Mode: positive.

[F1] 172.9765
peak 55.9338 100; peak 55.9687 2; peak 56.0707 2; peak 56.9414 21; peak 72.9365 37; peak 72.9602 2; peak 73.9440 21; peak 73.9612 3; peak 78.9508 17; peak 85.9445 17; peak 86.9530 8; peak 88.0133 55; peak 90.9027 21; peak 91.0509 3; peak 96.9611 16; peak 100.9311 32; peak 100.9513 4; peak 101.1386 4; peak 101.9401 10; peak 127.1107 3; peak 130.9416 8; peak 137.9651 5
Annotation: Reads as inorganic or metal-containing ion. Elutes at 6.4 min.

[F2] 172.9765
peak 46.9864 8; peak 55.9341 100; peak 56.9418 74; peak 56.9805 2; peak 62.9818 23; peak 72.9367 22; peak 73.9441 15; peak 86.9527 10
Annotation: Reads as inorganic or metal-containing ion. Elutes at 6.4 min.

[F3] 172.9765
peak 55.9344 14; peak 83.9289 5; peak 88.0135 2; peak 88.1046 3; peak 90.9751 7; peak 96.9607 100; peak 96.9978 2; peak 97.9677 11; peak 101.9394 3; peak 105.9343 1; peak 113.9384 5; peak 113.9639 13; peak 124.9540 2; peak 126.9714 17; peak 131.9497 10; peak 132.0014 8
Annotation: Reads as inorganic or metal-containing ion. Elutes at 6.4 min.

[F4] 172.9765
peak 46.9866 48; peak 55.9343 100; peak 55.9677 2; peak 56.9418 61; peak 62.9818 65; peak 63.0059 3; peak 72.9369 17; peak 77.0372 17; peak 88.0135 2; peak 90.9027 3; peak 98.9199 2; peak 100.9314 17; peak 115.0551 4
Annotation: Reads as inorganic or metal-containing ion. Elutes at 6.4 min.

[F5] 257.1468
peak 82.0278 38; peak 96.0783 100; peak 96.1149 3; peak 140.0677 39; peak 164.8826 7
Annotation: Tentative composition C10H22N2NaO4+. Elutes at 6.4 min.

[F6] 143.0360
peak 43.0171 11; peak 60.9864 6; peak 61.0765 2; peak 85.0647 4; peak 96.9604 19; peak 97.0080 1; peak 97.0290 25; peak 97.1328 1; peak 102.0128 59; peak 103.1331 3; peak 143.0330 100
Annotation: No annotation. Elutes at 6.4 min.

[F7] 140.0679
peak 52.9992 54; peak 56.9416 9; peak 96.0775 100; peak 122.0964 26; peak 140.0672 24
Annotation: Mass differences fit CO2 to 96.0775. Likely formula C5H11NO2 ([M+Na]+, ion C5H11NNaO2+). Elutes at 6.4 min.
Chance of each structure for C5H11NO2 [M+Na]+: Amyl nitrite, CC(C)CCON=O: 0.14 | not listed: 0.86

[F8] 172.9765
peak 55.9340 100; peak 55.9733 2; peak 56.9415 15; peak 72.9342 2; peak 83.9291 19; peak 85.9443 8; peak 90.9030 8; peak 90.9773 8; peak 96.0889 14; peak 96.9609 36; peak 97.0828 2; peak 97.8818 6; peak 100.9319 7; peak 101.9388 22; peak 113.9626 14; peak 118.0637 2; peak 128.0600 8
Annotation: Reads as inorganic or metal-containing ion. Elutes at 6.5 min.

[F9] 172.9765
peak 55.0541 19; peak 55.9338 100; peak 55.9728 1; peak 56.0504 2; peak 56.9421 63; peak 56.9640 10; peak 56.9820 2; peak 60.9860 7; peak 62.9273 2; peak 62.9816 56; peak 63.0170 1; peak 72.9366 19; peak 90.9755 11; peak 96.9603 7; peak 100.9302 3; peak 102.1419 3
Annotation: Reads as inorganic or metal-containing ion. Elutes at 6.5 min.

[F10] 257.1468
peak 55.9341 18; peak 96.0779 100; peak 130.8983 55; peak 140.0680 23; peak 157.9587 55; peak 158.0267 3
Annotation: Tentative composition C10H22N2NaO4+. Some main peaks are unassigned, so the spectrum may be mixed. Elutes at 6.5 min.

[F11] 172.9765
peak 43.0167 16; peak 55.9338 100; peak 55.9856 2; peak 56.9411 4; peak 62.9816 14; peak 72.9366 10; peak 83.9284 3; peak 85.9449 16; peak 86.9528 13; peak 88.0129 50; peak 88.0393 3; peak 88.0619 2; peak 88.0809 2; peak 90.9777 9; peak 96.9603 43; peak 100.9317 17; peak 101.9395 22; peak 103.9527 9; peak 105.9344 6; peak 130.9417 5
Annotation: Reads as inorganic or metal-containing ion. Elutes at 6.5 min.

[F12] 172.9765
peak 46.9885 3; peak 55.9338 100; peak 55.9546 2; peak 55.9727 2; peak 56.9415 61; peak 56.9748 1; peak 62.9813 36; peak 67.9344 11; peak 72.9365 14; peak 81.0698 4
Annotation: Reads as inorganic or metal-containing ion. Elutes at 6.5 min.

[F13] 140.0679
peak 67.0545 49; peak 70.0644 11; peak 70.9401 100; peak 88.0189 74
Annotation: Ion formula C5H11NNaO2+; adduct and structure open. A better scan would help confirm this. Some main peaks are unassigned, so the spectrum may be mixed. Elutes at 6.5 min.

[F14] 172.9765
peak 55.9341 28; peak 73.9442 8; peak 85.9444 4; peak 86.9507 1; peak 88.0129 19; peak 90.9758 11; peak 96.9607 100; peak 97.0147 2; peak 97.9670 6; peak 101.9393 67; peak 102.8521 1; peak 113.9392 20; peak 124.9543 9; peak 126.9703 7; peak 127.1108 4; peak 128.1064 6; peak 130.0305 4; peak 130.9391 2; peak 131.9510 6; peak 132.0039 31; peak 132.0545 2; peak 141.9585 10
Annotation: Reads as inorganic or metal-containing ion. Elutes at 6.5 min.

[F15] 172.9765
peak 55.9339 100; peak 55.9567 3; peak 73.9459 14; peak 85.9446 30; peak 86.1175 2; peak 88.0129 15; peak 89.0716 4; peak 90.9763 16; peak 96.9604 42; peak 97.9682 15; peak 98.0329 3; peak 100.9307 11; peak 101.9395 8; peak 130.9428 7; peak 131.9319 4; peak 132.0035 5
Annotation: Reads as inorganic or metal-containing ion. Elutes at 6.5 min.

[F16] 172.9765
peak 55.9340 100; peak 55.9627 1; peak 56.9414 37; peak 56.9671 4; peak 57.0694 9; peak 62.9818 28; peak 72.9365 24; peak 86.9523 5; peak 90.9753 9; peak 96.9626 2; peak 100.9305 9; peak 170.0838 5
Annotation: Reads as inorganic or metal-containing ion. Elutes at 6.5 min.

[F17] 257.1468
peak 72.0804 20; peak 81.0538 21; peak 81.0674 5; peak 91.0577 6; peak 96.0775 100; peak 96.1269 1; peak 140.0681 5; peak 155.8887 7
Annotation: Fragments: 140.0681 C5H11NNaO2+, 96.0775 C4H11NNa+, 72.0804 C4H10N+. Tentative composition C10H22N2NaO4+. Elutes at 6.5 min.

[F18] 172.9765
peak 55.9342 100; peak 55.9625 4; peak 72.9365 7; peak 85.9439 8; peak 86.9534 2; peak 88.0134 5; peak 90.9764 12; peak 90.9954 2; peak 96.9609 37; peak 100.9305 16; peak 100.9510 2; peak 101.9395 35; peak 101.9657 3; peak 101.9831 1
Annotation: Reads as inorganic or metal-containing ion. Elutes at 6.6 min.

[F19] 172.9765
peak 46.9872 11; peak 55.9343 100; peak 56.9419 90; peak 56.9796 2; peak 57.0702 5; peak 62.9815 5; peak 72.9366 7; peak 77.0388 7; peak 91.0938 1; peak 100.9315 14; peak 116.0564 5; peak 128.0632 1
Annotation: Reads as inorganic or metal-containing ion. Elutes at 6.6 min.

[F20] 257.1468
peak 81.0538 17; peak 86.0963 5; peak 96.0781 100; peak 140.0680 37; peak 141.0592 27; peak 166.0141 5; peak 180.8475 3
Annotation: Tentative composition C10H22N2NaO4+. Elutes at 6.6 min.

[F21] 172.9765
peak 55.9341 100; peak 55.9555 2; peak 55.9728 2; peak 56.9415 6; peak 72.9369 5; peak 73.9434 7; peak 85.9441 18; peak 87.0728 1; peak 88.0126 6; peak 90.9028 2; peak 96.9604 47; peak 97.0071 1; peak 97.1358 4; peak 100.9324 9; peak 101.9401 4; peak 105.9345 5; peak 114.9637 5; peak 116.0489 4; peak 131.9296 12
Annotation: Reads as inorganic or metal-containing ion. Elutes at 6.6 min.

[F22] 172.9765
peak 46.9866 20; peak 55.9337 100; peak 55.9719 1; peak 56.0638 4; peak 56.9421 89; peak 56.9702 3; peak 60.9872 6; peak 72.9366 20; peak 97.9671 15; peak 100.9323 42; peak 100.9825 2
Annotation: Reads as inorganic or metal-containing ion. Elutes at 6.6 min.

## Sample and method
Organism: Aspergillus section Flavi
Instrument: Agilent Quadrupole Time-of-Flight LC/MS
Study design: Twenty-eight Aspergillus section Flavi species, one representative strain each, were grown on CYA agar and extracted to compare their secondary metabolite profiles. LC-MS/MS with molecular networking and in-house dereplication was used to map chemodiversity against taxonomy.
Preparation in this study: Three-point inoculation on CYA, 7 days at 25 C in the dark; plugs extracted with isopropanol:ethyl acetate (1:3) with 1% formic acid, sonicated, dried, redissolved in methanol; Agilent QTOF LC-MS/MS, positive ESI.
Sample: medium: Czapek yeast agar (CYA); extract: isopropanol:ethyl acetate (1:3) with 1% formic acid; material: agar culture plugs; time: 7 days
Study: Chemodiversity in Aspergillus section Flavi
